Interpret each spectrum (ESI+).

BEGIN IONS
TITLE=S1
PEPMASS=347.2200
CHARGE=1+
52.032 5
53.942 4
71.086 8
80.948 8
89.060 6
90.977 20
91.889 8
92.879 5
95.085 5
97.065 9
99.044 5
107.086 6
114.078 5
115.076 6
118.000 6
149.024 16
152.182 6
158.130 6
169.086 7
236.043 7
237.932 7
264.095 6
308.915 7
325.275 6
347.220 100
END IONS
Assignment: Fragments with one fitting formula: 169.086 C9H13O3+, 115.076 C6H11O2+, 107.086 C8H11+, 99.044 C5H7O2+, 97.065 C6H9O+, 95.085 C7H11+, 89.060 C4H9O2+, 71.086 C5H11+. No confident formula. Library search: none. Elutes at 364 s.

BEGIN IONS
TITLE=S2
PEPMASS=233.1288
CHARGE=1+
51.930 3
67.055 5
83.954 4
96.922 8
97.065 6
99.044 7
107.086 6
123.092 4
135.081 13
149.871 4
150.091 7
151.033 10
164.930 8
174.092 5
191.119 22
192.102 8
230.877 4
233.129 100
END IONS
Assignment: Best ion formula, uncertain: C13H17N2O2+. Elutes at 262 s.
Annotated peaks: m/z 233.129 C13H17N2O2+ (precursor) | m/z 192.102 C11H14NO2+ | m/z 191.119 C11H15N2O+ | m/z 174.092 C11H12NO+ | m/z 150.091 C9H12NO+ | m/z 135.081 C9H11O+ | m/z 123.092 C7H11N2+ | m/z 107.086 C8H11+ | m/z 99.044 C5H7O2+ | m/z 97.065 C6H9O+ | m/z 67.055 C5H7+

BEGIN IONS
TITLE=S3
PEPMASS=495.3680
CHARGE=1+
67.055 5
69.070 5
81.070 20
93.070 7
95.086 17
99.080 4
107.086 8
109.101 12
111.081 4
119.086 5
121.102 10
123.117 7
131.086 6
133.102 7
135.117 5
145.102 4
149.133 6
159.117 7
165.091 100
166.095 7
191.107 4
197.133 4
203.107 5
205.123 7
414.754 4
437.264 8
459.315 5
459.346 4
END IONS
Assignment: C29H51O6+; most likely C29H50O6 as [M+H]+. No structure assigned. Elutes at 275 s.
Annotated peaks: m/z 205.123 C13H17O2+ | m/z 203.107 C13H15O2+ | m/z 197.133 C15H17+ | m/z 165.091 C10H13O2+ | m/z 159.117 C12H15+ | m/z 149.133 C11H17+ | m/z 145.102 C11H13+ | m/z 135.117 C10H15+ | m/z 133.102 C10H13+ | m/z 131.086 C10H11+ | m/z 123.117 C9H15+ | m/z 121.102 C9H13+ | m/z 119.086 C9H11+ | m/z 111.081 C7H11O+ | m/z 109.101 C8H13+ | m/z 107.086 C8H11+ | m/z 99.080 C6H11O+ | m/z 95.086 C7H11+ | m/z 93.070 C7H9+ | m/z 81.070 C6H9+ | m/z 69.070 C5H9+ | m/z 67.055 C5H7+

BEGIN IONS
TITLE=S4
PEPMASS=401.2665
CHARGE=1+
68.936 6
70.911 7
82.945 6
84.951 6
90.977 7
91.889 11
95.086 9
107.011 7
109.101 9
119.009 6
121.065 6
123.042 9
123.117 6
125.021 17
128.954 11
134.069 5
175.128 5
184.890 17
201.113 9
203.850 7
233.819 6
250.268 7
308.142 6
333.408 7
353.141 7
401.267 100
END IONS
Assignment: Best ion formula, uncertain: C23H38NaO4+. Elutes at 391 s.

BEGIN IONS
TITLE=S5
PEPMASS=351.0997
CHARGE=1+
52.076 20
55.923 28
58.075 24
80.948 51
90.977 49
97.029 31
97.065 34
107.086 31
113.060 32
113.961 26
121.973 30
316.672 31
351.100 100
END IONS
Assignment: Composition C19H20KO4+; not identified further. Another ion of the same compound would help confirm this. Elutes at 239 s.

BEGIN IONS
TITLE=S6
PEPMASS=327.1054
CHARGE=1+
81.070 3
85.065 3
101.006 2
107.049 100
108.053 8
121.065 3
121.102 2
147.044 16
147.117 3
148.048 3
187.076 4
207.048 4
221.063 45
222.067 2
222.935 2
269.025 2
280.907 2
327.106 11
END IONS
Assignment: Tentative formulas, best first: C19H19O3S+ 0.71; C13H20NaO8+ 0.24. Under C19H19O3S+: fragments: 221.063 C12H13O2S+, 207.048 C11H11O2S+, 147.044 C9H7O2+, 107.049 C7H7O+. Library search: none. Elutes at 244 s.

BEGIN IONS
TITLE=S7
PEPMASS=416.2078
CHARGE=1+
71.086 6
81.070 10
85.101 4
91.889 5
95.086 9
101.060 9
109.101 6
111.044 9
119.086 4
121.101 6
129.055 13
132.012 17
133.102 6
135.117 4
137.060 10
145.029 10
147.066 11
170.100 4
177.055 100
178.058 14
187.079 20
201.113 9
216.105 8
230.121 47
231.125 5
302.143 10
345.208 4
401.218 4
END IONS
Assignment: Best ion formula, uncertain: C23H30NO6+. This scan alone may not settle the call. Elutes at 235 s.
Annotated peaks: m/z 345.208 C21H29O4+ | m/z 201.113 C10H17O4+ | m/z 177.055 C10H9O3+ | m/z 147.066 C6H11O4+ | m/z 145.029 C9H5O2+ | m/z 137.060 C8H9O2+ | m/z 135.117 C10H15+ | m/z 133.102 C10H13+ | m/z 129.055 C6H9O3+ | m/z 121.101 C9H13+ | m/z 119.086 C9H11+ | m/z 111.044 C6H7O2+ | m/z 109.101 C8H13+ | m/z 101.060 C5H9O2+ | m/z 95.086 C7H11+ | m/z 85.101 C6H13+ | m/z 81.070 C6H9+ | m/z 71.086 C5H11+

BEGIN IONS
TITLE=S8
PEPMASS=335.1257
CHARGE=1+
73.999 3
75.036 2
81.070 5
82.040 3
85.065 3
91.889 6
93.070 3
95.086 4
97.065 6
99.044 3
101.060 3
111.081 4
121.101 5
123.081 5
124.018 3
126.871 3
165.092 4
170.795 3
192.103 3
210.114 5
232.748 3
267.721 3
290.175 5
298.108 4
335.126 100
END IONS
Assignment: C19H20NaO4+; most likely C19H20O4 as [M+Na]+. No structure assigned. Another ion of the same compound would help confirm this. Elutes at 234 s.
Annotated peaks: m/z 335.126 C19H20NaO4+ (precursor) | m/z 165.092 C10H13O2+ | m/z 123.081 C8H11O+ | m/z 121.101 C9H13+ | m/z 111.081 C7H11O+ | m/z 101.060 C5H9O2+ | m/z 99.044 C5H7O2+ | m/z 97.065 C6H9O+ | m/z 95.086 C7H11+ | m/z 93.070 C7H9+ | m/z 85.065 C5H9O+ | m/z 81.070 C6H9+

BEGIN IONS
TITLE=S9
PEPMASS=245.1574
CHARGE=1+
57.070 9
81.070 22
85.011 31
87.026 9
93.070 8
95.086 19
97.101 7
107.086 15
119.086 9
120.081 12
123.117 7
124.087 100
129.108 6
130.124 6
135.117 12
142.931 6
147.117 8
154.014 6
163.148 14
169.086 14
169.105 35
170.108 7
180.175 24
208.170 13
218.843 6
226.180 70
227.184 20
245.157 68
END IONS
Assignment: Fragments with one fitting formula: 123.117 C9H15+, 97.101 C7H13+, 95.086 C7H11+, 81.070 C6H9+, 57.070 C4H9+. No confident formula. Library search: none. Elutes at 244 s.

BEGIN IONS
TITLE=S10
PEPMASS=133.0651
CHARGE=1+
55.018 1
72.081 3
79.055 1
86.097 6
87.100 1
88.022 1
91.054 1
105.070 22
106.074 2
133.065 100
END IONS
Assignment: Neutral losses: CO to 105.070. Fragments with one fitting formula: 105.070 C8H9+, 86.097 C5H12N+, 72.081 C4H10N+. No confident formula. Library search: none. Elutes at 249 s.

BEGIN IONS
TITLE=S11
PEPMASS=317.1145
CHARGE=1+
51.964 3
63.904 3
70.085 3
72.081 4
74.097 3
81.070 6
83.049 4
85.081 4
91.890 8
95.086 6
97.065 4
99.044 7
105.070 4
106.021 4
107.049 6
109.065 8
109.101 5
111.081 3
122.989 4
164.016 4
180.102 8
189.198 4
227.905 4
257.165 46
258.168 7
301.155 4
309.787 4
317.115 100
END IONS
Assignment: Best ion formula, uncertain: C19H18NaO3+. Another ion of the same compound would help confirm this. Elutes at 249 s.

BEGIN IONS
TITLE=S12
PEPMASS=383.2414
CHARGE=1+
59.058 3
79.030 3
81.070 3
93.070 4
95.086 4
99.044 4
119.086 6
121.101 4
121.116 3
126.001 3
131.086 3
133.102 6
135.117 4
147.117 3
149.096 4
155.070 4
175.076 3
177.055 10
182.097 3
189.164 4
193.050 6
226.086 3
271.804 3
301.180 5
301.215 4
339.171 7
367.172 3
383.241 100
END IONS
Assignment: Fragments with one fitting formula: 155.070 C8H11O3+, 149.096 C10H13O+, 147.117 C11H15+, 135.117 C10H15+, 133.102 C10H13+, 131.086 C10H11+, 121.101 C9H13+, 119.086 C9H11+, 99.044 C5H7O2+, 95.086 C7H11+, 93.070 C7H9+, 81.070 C6H9+. No confident formula. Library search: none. Elutes at 258 s.

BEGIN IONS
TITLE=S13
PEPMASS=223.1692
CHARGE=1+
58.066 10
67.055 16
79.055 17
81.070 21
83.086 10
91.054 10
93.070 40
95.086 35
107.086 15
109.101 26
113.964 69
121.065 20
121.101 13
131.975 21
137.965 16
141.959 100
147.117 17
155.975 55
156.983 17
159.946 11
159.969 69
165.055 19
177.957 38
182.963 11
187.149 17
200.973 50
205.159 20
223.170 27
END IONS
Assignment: Best ion formula, uncertain: C14H23O2+. Much of the strong signal is not assigned to this ion. Elutes at 295 s.

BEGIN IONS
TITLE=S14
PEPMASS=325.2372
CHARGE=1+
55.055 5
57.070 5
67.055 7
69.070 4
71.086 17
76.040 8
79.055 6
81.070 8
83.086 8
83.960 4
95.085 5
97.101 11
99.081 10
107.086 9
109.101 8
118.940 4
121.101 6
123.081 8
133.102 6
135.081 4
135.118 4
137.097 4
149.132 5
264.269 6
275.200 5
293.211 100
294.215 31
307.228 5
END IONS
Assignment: A weak lead: FA 18:3;O2 methyl ester, C19H32O4, [M+H]+. Elutes at 349 s.
Annotated peaks: m/z 293.211 C18H29O3+ | m/z 149.132 C11H17+ | m/z 133.102 C10H13+ | m/z 123.081 C8H11O+ | m/z 121.101 C9H13+ | m/z 109.101 C8H13+ | m/z 107.086 C8H11+ | m/z 99.081 C6H11O+ | m/z 97.101 C7H13+ | m/z 95.085 C7H11+ | m/z 83.086 C6H11+ | m/z 81.070 C6H9+ | m/z 79.055 C6H7+ | m/z 71.086 C5H11+ | m/z 69.070 C5H9+ | m/z 67.055 C5H7+ | m/z 57.070 C4H9+ | m/z 55.055 C4H7+

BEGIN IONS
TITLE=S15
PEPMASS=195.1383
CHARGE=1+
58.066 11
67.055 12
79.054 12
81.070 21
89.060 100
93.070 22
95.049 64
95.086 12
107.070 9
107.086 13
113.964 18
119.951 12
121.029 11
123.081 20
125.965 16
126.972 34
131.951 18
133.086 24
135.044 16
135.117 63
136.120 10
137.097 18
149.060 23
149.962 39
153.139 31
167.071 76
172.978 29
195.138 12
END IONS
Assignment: Composition C12H19O2+; not identified further. This scan alone may not settle the call. Elutes at 293 s.
Annotated peaks: m/z 195.138 C12H19O2+ (precursor) | m/z 137.097 C9H13O+ | m/z 135.117 C10H15+ | m/z 123.081 C8H11O+ | m/z 107.086 C8H11+ | m/z 95.086 C7H11+ | m/z 95.049 C6H7O+ | m/z 93.070 C7H9+ | m/z 81.070 C6H9+ | m/z 79.054 C6H7+ | m/z 67.055 C5H7+

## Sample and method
Source: Homo sapiens
MS platform: Q Exactive
Preparation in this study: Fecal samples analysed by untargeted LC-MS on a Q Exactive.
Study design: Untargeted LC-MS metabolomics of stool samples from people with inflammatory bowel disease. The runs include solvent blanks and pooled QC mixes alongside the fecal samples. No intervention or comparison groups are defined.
Clinical group: inflammatory bowel disease
Material: feces
Dataset: IBD Stool Samples Metabolomics
Tags: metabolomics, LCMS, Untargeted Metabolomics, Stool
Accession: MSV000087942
